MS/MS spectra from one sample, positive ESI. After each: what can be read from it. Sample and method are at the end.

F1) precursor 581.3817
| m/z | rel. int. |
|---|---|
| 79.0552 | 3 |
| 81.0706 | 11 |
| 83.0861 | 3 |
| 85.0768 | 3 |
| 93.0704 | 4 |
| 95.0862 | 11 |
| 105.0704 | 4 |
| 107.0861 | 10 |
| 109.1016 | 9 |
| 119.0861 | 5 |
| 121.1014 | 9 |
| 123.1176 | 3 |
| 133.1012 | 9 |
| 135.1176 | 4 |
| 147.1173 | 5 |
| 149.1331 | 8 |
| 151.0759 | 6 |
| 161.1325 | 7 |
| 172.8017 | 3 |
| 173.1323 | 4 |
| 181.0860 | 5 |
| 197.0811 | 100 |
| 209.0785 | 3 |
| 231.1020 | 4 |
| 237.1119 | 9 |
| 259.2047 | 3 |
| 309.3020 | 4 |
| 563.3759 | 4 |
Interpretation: Low-mass fragments fit 107.0861 C8H11+, 95.0862 C7H11+, 81.0706 C6H9+. Ranked ion formulas (unconfirmed): C29H58O9P+ (96% of fragment height); C31H53N2O8+ (96% of fragment height). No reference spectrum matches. RT = 10.8 min

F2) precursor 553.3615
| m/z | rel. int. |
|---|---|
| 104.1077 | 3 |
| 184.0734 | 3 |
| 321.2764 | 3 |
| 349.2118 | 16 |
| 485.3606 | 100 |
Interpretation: Ranked ion formulas (unconfirmed): C26H54N2O8P+ (94% of fragment height). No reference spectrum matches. RT = 10.5 min

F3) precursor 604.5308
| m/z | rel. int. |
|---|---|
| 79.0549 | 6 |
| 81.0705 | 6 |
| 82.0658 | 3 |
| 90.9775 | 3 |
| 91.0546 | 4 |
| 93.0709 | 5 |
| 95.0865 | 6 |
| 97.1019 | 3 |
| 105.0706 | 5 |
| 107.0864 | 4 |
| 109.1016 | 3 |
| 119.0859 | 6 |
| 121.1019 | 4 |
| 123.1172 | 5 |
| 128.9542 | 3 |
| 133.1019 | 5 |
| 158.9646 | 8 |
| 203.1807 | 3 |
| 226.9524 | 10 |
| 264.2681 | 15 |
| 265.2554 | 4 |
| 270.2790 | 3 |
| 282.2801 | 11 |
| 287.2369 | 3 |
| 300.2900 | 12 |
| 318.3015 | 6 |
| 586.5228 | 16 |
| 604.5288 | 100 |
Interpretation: Precursor loses H2O to 586.5228. Tentatively the lipid Cer 38:4;O3 (C38H69NO4, [M+H]+). RT = 11.8 min

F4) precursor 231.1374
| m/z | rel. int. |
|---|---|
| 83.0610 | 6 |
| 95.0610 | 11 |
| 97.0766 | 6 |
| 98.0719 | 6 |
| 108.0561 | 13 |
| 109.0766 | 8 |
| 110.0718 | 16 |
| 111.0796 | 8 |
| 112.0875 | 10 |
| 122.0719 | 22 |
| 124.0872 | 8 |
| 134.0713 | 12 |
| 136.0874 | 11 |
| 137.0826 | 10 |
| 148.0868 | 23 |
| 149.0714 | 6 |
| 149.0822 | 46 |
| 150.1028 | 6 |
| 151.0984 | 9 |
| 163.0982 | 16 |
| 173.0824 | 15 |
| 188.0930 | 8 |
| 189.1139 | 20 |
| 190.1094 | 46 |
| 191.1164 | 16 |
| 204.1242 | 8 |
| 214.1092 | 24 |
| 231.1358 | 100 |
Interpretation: Low-mass fragments fit 163.0982 C8H11N4+, 110.0718 C5H8N3+, 108.0561 C5H6N3+. No confident formula. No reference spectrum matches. RT = 13.3 min

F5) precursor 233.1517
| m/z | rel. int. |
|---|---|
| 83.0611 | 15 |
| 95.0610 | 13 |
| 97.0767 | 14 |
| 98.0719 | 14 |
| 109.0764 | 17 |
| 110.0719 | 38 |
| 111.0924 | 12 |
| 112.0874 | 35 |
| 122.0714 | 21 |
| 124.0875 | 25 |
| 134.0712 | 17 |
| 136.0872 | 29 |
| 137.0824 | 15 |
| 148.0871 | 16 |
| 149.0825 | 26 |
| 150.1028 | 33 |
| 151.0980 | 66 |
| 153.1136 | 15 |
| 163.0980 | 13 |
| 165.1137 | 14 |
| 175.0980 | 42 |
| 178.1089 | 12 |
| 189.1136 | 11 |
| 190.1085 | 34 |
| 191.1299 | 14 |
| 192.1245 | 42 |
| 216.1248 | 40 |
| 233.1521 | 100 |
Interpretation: Precursor loses NH3 to 216.1248. Ion formula probably C11H17N6+. Another ion of the same compound would help confirm this. RT = 11.1 min

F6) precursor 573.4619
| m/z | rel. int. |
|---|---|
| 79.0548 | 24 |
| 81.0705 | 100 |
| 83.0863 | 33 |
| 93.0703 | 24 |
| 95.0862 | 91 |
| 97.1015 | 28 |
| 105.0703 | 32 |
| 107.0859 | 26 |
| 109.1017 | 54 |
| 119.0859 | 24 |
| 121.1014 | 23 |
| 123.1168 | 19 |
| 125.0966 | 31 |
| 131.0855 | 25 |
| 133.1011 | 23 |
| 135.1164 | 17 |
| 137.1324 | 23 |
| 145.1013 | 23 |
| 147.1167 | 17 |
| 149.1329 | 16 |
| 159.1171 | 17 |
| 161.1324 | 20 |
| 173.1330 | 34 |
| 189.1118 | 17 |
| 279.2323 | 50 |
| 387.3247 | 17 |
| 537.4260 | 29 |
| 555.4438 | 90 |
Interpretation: Low-mass fragments fit 109.1017 C8H13+, 95.0862 C7H11+, 81.0705 C6H9+. No confident formula. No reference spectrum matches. RT = 10.8 min

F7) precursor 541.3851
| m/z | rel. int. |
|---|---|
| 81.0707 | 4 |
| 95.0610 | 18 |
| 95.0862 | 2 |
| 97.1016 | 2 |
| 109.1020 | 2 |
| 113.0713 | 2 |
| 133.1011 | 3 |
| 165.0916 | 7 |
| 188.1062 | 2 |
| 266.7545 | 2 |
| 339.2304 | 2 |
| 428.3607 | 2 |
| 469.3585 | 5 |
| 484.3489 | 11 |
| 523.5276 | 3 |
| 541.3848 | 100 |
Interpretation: Low-mass fragments fit 133.1011 C10H13+, 95.0610 C5H7N2+, 81.0707 C6H9+. No confident formula. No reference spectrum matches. RT = 10.9 min

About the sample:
Organism: Mus musculus
Mass spectrometer: Q Exactive
Material: feces
Time: day 96
Extract: methanol-water (4:1)
Health: healthy
Treatment: iron-deficient diet
Method: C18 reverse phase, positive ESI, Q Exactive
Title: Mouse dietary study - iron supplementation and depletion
